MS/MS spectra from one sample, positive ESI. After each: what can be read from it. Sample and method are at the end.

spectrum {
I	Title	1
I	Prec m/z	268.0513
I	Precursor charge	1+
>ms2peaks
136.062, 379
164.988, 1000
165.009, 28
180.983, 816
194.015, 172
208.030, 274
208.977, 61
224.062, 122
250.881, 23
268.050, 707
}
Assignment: [M+K]+ of C9H15N3O2S, probably Ergothioneine, C[N+](C)(C)C(Cc1cnc([S-])[nH]1)C(=O)O. Likely class: Carboxylic acids and derivatives. This ion alone may not settle the call. Retention 17 s.
Fragment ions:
268.050 C9H15KN3O2S+ precursor
224.062 C8H15KN3S+ (CO2 lost)
208.977 C6H6KN2O2S+ (C3H9N lost)
208.030 C7H11KN3S+ (C2H4O2 lost)
194.015 C6H9KN3S+ (C3H6O2 lost)
180.983 C5H6KN2OS+ (C4H9NO lost)
164.988 C5H6KN2S+ (C4H9NO2 lost)

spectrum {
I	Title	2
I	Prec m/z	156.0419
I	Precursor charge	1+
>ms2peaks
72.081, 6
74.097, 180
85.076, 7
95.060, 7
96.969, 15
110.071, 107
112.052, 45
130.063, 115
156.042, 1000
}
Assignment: Likely inorganic or metal-containing ion. This scan alone may not settle the call. Retention 14 s.

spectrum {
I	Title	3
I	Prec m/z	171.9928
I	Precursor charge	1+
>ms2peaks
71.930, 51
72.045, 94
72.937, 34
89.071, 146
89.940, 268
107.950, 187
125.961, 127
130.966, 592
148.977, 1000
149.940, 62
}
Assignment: Likely inorganic or metal-containing ion. Retention 9 s.

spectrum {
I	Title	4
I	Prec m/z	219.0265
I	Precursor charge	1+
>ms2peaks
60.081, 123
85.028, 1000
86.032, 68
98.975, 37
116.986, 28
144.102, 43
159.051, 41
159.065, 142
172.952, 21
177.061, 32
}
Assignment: By mass alone: 85.028 C4H5O2+. Possible markers: 85.028 (the acylcarnitine marker). Retention 16 s.

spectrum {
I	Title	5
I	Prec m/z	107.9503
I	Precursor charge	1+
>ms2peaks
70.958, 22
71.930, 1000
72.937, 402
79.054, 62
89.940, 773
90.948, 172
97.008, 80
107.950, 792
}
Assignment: Likely inorganic or metal-containing ion. Retention 6 s.

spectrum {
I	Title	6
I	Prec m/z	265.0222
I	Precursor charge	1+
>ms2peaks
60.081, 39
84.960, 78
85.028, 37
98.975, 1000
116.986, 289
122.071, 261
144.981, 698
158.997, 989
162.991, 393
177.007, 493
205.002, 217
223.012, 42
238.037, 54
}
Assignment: Probably not a sample metabolite as such: calcium adduct ion, CaC7H13O8+. Retention 20 s.

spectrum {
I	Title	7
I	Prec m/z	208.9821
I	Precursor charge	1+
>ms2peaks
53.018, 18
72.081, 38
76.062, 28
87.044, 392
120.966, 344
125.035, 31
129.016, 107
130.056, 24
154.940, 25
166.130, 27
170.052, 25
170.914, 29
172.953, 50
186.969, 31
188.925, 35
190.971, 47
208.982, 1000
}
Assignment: The ion is C3H7NaO7P+. This scan alone may not settle the call. Retention 18 s.
Fragment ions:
208.982 C3H7NaO7P+ precursor
190.971 C3H5NaO6P+ (H2O lost)
129.016 C3H6NaO4+ (HPO3 lost)
120.966 H3NaO4P+ (C3H4O3 lost)

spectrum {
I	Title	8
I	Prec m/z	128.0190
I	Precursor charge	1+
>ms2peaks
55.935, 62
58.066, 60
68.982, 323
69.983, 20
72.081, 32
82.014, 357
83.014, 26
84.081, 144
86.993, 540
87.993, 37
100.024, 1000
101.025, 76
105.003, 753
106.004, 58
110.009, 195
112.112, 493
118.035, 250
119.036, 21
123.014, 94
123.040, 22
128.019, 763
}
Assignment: Probably not a sample metabolite as such: magnesium adduct ion, MgC3H6NO3+. Retention 13 s.

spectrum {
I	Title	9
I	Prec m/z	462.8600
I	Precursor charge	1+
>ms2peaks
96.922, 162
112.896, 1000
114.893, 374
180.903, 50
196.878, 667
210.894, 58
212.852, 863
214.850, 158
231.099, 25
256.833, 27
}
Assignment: Likely inorganic or metal-containing ion. Retention 15 s.

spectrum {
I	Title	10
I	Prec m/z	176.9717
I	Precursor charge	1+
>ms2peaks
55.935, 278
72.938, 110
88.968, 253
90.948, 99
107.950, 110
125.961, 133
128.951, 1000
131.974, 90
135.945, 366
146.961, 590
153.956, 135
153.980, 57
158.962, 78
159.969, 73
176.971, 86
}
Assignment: Likely inorganic or metal-containing ion. Retention 5 s.

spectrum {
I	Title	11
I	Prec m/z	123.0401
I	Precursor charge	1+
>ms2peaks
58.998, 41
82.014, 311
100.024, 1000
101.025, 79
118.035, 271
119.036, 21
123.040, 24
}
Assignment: Probably not a sample metabolite as such: magnesium adduct ion, MgC4H7N2O+. Retention 13 s.

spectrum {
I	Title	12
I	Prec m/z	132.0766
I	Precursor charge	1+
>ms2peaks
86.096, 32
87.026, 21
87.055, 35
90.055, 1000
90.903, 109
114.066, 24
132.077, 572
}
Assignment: [M+H]+ of C4H9N3O2, probably Creatine, CN(CC(=O)O)C(=N)N. Likely class: Carboxylic acids and derivatives. Retention 16 s.
Structure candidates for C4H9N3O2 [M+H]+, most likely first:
Creatine, CN(CC(=O)O)C(=N)N, p=83%
none of these, p=17%
Fragment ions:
132.077 C4H10N3O2+ precursor
90.055 C3H8NO2+ (CH2N2 lost)

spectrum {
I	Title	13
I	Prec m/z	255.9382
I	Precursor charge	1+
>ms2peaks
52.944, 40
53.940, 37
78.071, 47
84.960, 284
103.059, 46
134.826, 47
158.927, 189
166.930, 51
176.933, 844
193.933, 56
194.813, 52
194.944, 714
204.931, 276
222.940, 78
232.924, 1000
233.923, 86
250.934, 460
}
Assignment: Likely inorganic or metal-containing ion. Retention 13 s.

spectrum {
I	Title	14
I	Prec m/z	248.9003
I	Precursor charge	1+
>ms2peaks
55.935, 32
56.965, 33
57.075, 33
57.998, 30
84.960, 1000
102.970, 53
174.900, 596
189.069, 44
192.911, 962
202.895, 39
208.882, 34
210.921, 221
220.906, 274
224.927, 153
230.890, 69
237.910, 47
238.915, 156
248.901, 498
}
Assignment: Likely inorganic or metal-containing ion. Retention 7 s.

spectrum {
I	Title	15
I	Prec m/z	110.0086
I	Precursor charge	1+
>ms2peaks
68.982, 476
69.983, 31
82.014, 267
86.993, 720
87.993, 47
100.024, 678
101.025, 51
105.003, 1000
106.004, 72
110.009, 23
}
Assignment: Probably not a sample metabolite as such: magnesium adduct ion, MgC3H4NO2+. Retention 13 s.

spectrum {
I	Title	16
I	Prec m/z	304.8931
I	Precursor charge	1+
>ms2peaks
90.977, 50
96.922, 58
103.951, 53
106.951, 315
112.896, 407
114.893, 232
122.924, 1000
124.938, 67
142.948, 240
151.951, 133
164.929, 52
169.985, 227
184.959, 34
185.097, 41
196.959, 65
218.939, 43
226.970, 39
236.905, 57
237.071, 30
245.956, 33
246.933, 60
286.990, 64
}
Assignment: Likely inorganic or metal-containing ion. Retention 15 s.

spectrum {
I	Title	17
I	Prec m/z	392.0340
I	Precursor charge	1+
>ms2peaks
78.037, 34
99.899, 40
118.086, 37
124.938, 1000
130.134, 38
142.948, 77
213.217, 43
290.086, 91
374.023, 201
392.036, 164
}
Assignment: Neutral losses: H2O to 374.023. Retention 19 s.

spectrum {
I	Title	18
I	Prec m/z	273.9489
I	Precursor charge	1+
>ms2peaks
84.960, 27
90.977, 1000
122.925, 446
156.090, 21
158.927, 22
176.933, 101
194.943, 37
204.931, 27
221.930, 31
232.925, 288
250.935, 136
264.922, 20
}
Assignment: Likely inorganic or metal-containing ion. Retention 13 s.

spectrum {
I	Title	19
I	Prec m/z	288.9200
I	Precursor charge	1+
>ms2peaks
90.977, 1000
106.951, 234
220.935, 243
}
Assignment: Likely inorganic or metal-containing ion. Retention 13 s.

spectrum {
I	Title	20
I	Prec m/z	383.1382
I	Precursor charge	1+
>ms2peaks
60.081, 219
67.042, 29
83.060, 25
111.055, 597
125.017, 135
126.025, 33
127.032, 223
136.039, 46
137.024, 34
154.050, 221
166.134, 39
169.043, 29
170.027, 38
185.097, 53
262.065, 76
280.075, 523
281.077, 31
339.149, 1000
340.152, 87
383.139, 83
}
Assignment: Ion C16H23N4O5S+, likely [M+H]+ of C16H22N4O5S; structure open. Likely class: Lactams. Retention 20 s.
Fragment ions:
383.139 C16H23N4O5S+ precursor
339.149 C15H23N4O3S+ (CO2 lost)
280.075 C12H14N3O3S+ (C4H9NO2 lost)
262.065 C12H12N3O2S+ (C4H11NO3 lost)
154.050 C7H8NO3+
136.039 C7H6NO2+
127.032 C5H7N2S+
125.017 C5H5N2S+
111.055 C5H7N2O+
60.081 C3H10N+

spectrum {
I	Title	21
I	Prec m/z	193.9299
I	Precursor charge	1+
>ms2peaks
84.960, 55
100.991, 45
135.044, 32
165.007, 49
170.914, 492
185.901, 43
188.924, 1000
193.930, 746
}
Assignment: Likely inorganic or metal-containing ion. Retention 19 s.

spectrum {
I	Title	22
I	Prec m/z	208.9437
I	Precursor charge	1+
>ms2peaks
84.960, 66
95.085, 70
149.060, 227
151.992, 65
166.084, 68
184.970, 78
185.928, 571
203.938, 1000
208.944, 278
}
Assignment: Likely inorganic or metal-containing ion. This scan alone may not settle the call. Retention 6 s.

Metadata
Species: Mus musculus
Instrument: Q Exactive
Preparation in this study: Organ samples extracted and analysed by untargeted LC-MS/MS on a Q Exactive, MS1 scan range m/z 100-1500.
Sample: sex: female; material: blood
Dataset: ABX 3D Mouse Plates 22-28
Keywords: 3DMouse
